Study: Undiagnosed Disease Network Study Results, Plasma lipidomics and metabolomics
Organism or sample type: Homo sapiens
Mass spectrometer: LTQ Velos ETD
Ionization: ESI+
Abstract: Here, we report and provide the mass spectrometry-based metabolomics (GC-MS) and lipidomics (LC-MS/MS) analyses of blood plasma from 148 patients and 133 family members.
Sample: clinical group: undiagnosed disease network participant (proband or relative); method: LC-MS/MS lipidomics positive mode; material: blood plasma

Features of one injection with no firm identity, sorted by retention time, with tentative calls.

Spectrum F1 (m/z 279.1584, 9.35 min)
big peaks: [149.023 [C8H5O3+ (loss of C8H18O)]]
Annotation: [M+H]+ of C16H22O4; a weak lead is Dibutyl phthalate, CCCCOC(=O)c1ccccc1C(=O)OCCCC or something close to it. Class: Benzene and substituted derivatives.
Candidates for C16H22O4 [M+H]+, with the chance of each: Dibutyl phthalate, CCCCOC(=O)c1ccccc1C(=O)OCCCC 52% | Diisobutyl phthalate, CC(C)COC(=O)c1ccccc1C(=O)OCC(C)C 7% | MEHP, CCCCC(CC)COC(=O)c1ccccc1C(=O)O 5% | none of these 36%

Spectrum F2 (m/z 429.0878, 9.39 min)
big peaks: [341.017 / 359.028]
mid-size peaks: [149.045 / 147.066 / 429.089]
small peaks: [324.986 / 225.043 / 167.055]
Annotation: Reads as siloxane background ion.

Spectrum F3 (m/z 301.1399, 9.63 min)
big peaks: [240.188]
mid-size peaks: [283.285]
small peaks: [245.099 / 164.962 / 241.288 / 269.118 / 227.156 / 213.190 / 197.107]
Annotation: Composition C16H22NaO4+; not identified further. Another ion of the same compound would help confirm this.

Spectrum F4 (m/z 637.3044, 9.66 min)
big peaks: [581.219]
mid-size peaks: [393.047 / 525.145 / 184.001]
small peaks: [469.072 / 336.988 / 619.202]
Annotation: Best ion formula, uncertain: C33H51O8P2+. This scan alone may not settle the call.

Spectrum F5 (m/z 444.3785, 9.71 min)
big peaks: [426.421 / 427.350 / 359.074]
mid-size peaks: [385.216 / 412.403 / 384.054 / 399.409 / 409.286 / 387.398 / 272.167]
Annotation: Reads as siloxane background ion. This scan alone may not settle the call.

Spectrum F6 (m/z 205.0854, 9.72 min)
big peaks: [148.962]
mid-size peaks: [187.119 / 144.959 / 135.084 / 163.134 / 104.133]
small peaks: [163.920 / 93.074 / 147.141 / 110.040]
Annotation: Best ion formula, uncertain: C12H13O3+. This scan alone may not settle the call. Much of the strong signal is not assigned to this ion.

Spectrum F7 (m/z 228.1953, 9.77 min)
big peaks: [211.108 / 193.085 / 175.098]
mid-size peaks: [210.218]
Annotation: Best ion formula, uncertain: C13H26NO2+. This scan alone may not settle the call. Much of the strong signal is not assigned to this ion.

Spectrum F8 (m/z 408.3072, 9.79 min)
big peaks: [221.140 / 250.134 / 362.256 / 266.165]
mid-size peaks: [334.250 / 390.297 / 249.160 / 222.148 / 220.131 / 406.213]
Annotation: Best ion formula, uncertain: C22H43NNaO4+. Another ion of the same compound would help confirm this. Much of the strong signal is not assigned to this ion.

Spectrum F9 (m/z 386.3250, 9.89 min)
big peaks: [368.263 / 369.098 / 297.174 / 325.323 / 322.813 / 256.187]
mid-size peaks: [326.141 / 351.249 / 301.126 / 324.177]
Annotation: Unassigned.

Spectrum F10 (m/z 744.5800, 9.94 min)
big peaks: [133.086 [C6H13O3+] / 177.112 [C8H17O4+]]
mid-size peaks: [561.412 / 685.402 / 184.073 [C9H12O4+•] / 117.091 [C6H13O2+] / 97.101 [C7H13+]]
small peaks: [221.137 / 313.310 [C20H41O2+] / 131.070 [C6H11O3+]]
Annotation: Likely formula C38H78O12 ([M+NH4]+, ion C38H82NO12+).
Candidates for C38H78O12 [M+NH4]+, with the chance of each: CCCCCCCCCCCCCCCCOCCOCCOCCOCCOCCOCCOCCOCCOCCOCCOCCO 48% | none of these 52%

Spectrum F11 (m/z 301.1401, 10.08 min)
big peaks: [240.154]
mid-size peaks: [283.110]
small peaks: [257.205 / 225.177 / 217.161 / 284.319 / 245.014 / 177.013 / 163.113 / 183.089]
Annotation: Best ion formula, uncertain: C16H22NaO4+. This scan alone may not settle the call.

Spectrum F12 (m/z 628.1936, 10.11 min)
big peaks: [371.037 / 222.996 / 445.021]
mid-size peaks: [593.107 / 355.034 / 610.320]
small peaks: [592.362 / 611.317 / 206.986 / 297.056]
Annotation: Reads as siloxane background ion. This scan alone may not settle the call.

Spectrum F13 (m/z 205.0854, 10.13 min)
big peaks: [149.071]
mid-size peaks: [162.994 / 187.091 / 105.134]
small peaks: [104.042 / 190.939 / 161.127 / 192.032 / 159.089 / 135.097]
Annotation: Best ion formula, uncertain: C12H13O3+. This scan alone may not settle the call. Much of the strong signal is not assigned to this ion.

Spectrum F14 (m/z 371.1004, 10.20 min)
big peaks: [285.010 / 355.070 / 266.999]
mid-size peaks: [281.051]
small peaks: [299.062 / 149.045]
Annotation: Reads as siloxane background ion. This scan alone may not settle the call.

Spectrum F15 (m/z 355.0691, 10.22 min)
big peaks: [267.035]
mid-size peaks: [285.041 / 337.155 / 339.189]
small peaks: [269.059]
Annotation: Reads as siloxane background ion. This scan alone may not settle the call.

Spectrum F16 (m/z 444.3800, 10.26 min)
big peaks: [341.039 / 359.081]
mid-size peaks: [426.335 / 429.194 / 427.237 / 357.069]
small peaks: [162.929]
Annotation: Reads as siloxane background ion. This scan alone may not settle the call.

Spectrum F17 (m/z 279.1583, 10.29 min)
big peaks: [149.023 [C8H5O3+ (loss of C8H18O)]]
Annotation: [M+H]+ of C16H22O4; a weak lead is Dibutyl phthalate, CCCCOC(=O)c1ccccc1C(=O)OCCCC or something close to it. Class: Benzene and substituted derivatives.
Candidates for C16H22O4 [M+H]+, with the chance of each: Dibutyl phthalate, CCCCOC(=O)c1ccccc1C(=O)OCCCC 52% | Diisobutyl phthalate, CC(C)COC(=O)c1ccccc1C(=O)OCC(C)C 7% | MEHP, CCCCC(CC)COC(=O)c1ccccc1C(=O)O 5% | none of these 36%

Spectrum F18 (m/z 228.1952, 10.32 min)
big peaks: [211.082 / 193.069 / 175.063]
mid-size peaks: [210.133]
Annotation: Best ion formula, uncertain: C13H26NO2+. This scan alone may not settle the call. Much of the strong signal is not assigned to this ion.

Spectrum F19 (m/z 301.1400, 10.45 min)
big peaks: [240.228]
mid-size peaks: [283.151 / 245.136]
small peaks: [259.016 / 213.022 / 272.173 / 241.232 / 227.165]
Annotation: Composition C16H22NaO4+; not identified further. Another ion of the same compound would help confirm this.

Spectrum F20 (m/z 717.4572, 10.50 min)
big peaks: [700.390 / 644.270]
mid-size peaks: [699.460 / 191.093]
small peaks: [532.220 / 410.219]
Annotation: Best ion formula, uncertain: C42H61N4O6+. This scan alone may not settle the call. Much of the strong signal is not assigned to this ion.

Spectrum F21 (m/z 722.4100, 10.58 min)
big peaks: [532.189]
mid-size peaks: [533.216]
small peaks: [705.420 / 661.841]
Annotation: Best ion formula, uncertain: C42H57N3NaO6+. This scan alone may not settle the call.

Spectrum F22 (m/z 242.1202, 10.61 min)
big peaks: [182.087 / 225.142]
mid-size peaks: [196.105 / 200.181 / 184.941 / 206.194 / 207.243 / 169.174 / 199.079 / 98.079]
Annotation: Best ion formula, uncertain: C12H20NO2S+. This scan alone may not settle the call. Much of the strong signal is not assigned to this ion.

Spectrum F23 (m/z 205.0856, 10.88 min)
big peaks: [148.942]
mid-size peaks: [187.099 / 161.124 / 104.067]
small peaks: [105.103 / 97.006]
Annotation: Best ion formula, uncertain: C12H13O3+. This scan alone may not settle the call. Much of the strong signal is not assigned to this ion.

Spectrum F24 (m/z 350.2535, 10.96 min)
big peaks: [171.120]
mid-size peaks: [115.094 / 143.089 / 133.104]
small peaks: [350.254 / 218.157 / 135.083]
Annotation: Candidate ion formulas, none certain: C18H40NOS2+ (score 0.16, explains 82%).

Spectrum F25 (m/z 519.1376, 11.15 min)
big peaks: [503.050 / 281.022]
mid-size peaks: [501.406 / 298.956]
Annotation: Reads as siloxane background ion. This scan alone may not settle the call.

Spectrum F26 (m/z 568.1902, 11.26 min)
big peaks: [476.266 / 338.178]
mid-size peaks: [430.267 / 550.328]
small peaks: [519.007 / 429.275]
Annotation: Reads as siloxane background ion. This scan alone may not settle the call.

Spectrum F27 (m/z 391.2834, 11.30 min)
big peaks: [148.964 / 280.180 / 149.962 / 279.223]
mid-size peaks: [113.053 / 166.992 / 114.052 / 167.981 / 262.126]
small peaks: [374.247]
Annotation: Best ion formula, uncertain: C24H39O4+. This scan alone may not settle the call. Much of the strong signal is not assigned to this ion.

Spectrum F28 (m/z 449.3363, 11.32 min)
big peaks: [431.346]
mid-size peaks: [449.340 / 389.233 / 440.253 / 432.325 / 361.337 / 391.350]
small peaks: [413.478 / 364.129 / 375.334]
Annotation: Best ion formula, uncertain: C26H45N2O4+. This scan alone may not settle the call. Much of the strong signal is not assigned to this ion.

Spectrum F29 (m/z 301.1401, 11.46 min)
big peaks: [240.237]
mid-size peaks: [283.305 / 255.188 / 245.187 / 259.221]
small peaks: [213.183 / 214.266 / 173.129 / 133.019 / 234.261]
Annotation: Composition C16H22NaO4+; not identified further. Another ion of the same compound would help confirm this.

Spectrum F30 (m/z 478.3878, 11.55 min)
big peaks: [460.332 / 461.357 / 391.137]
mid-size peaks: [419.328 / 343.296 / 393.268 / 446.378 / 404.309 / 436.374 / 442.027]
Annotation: Best ion formula, uncertain: C29H52NO4+. Much of the strong signal is not assigned to this ion.

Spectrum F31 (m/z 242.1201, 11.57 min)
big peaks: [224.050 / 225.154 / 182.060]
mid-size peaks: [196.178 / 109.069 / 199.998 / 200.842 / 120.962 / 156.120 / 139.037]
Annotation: Best ion formula, uncertain: C12H20NO2S+. This scan alone may not settle the call. Much of the strong signal is not assigned to this ion.

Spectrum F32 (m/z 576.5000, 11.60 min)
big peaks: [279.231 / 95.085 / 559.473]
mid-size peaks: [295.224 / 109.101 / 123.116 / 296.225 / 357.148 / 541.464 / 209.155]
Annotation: Precursor loses H2O + NH3 to 541.464. Small ions: 123.116 C9H15+, 109.101 C8H13+, 95.085 C7H11+. Candidate ion formulas, none certain: C33H70NO4S+ (score 0.16, explains 49%).

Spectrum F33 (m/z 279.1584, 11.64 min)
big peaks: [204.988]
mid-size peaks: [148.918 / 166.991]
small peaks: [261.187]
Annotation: Composition C16H23O4+; not identified further. This scan alone may not settle the call. Much of the strong signal is not assigned to this ion.

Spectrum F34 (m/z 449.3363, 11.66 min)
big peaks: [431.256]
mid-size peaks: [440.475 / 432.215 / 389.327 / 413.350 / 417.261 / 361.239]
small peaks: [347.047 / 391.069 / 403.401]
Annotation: Best ion formula, uncertain: C26H45N2O4+. This scan alone may not settle the call. Much of the strong signal is not assigned to this ion.
